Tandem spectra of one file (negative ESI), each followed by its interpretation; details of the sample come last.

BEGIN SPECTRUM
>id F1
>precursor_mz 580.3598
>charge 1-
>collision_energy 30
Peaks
87.5695   2; 88.4639   2; 200.5156   8; 281.2474   100 [C18H33O2-]; 374.4077   2; 506.3237   19 [C25H49NO7P-]
END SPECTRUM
A weak lead: LPC 18:1, C26H52NO7P, [M+CH3COO]-. A better scan would help confirm this. (p = 0.53). Retention time: 1.5 min.

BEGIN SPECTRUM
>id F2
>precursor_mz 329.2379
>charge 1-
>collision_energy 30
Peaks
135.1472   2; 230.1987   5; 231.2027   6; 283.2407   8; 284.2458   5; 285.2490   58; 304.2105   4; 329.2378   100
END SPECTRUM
Tentative composition C22H31O2-. What was isolated is the M+2 isotope of that ion. Retention time: 1.6 min.

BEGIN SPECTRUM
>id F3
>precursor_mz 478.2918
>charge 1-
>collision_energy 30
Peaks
78.9574   3; 140.0101   3; 196.0366   9 [C5H11NO5P-]; 281.2472   100 [C18H33O2-]; 478.2923   23 [precursor]
END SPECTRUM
A weak lead: LPE 18:1, C23H46NO7P, [M-H]-. (p = 0.56). Retention time: 1.6 min.

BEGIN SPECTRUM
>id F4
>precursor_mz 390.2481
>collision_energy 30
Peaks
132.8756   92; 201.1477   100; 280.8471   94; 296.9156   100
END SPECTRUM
Tentative composition C19H36NO7-. Much of the strong signal is not assigned to this ion. Retention time: 2.2 min.

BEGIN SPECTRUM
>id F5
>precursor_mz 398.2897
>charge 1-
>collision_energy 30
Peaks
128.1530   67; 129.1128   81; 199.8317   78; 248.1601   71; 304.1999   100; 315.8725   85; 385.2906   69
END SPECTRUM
Tentative composition C22H40NO5-. Much of the strong signal is not assigned to this ion. Retention time: 2.7 min.

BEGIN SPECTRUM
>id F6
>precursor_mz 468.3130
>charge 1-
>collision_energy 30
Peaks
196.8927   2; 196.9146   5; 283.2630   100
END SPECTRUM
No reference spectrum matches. Ranked ion formulas (unconfirmed): C26H46NO4S-, score 0.09. Retention time: 3.2 min.

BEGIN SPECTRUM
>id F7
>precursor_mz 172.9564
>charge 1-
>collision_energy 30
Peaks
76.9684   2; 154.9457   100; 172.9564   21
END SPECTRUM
Tentative composition C7H3Cl2O-. May be an in-source fragment. (p = 0.83). Retention time: 3.5 min.

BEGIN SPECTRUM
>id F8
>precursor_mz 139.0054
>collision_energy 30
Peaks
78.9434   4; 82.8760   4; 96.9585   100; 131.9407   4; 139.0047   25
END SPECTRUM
Likely inorganic or metal-containing ion. (p = 0.65). Retention time: 3.5 min.

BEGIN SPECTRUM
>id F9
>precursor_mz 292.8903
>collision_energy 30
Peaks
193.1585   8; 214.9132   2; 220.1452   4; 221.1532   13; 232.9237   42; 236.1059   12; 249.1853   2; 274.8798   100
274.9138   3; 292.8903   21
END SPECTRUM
Likely inorganic or metal-containing ion. (p = 0.80). Retention time: 3.9 min.

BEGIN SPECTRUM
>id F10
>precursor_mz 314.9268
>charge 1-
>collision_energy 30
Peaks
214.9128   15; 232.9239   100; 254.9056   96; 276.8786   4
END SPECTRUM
Likely inorganic or metal-containing ion. (p = 0.80). Retention time: 4.1 min.

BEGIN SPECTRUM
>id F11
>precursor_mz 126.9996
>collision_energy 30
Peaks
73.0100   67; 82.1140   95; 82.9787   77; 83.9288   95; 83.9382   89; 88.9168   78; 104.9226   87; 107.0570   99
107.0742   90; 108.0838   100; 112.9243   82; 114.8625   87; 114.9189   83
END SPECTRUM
Likely inorganic or metal-containing ion. (p = 0.65). Retention time: 4.3 min.

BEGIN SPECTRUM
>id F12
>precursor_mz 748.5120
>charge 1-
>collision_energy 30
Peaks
71.0122   9; 74.9711   3; 75.0996   4; 89.0231   10 [C3H5O3-]; 101.0229   9 [C4H5O3-]; 119.0339   5 [C4H7O4-]; 201.1512   4; 225.2232   5
304.2145   6; 304.3448   4; 339.9383   4; 406.7491   4; 532.4740   24 [C36H65Cl-•]; 550.4886   7; 565.2086   5; 566.0984   5
712.5344   100 [C40H74NO9-]; 712.6659   6; 748.5176   35 [precursor]
END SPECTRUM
Likely the lipid HexCer 34:2;O3 (C40H75NO9, [M+Cl]-). A better scan would help confirm this. (p = 0.82). Retention time: 4.5 min.

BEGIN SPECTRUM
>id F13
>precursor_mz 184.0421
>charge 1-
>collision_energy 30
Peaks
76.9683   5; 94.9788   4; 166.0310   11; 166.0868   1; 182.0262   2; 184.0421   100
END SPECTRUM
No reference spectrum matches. No formula scored well. Neutral losses: H2O to 166.0310. Retention time: 4.9 min.

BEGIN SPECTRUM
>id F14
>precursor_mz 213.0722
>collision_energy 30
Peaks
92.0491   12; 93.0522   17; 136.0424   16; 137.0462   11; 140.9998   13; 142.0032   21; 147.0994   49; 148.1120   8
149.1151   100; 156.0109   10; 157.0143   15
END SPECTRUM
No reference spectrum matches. No formula scored well. The spectrum may be mixed. Retention time: 5.2 min.

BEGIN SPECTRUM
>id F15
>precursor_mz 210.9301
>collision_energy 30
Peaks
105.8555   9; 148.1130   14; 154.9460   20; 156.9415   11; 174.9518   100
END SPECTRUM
Likely inorganic or metal-containing ion. (p = 0.80). Retention time: 5.3 min.

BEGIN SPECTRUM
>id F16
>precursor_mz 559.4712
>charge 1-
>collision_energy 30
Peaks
277.2162   19 [C18H29O2-]; 281.2473   100 [C18H33O2-]; 295.2256   19 [C18H31O3-]
END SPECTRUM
Likely formula C36H64O4 ([M-H]-, ion C36H63O4-). Class: Fatty Acyls. (p = 0.99). Retention time: 5.4 min.
Chance of each structure for C36H64O4 [M-H]-: 12% FAHFA 18:1/18:2, CCCCCC=CCC=CC(CCCCCCC(=O)O)OC(=O)CCCCCCCC=CCCCCCCCC | 7% CCCCCCCCC=CCCCCCCCC(=O)OC(C=CC=CCCCCCCCC(=O)O)CCCCC (in silico) | 6% 12-octadeca-2,4-dienoyloxyoctadec-9-enoic acid, CCCCCCCCCCCCCC=CC=CC(=O)OC(CC=CCCCCCCCC(=O)O)CCCCCC | 75% not listed

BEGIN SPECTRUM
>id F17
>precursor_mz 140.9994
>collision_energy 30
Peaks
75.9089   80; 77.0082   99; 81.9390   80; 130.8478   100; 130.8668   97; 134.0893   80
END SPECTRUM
Likely inorganic or metal-containing ion. (p = 0.65) The spectrum may be mixed. Retention time: 6.3 min.

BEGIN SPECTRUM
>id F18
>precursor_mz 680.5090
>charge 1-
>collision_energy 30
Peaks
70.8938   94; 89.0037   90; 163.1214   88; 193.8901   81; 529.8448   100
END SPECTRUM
Likely inorganic or metal-containing ion. (p = 0.65). Retention time: 6.5 min.

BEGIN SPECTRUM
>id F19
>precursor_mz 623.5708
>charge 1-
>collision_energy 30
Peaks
197.0098   79; 304.2264   14 [C19H30NO2-]; 361.4224   13; 563.5488   100 [C36H71N2O2-]
END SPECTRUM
Tentative composition C38H75N2O4-. (p = 0.84). Retention time: 6.6 min.

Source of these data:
Acquired on: Thermo Q Exactive Plus Orbitrap
Study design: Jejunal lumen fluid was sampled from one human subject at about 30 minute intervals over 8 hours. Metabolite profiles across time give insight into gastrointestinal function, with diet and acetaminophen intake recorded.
Run details: run type: pooled QC; method: CSH, negative mode; material: Jejunum
Dataset: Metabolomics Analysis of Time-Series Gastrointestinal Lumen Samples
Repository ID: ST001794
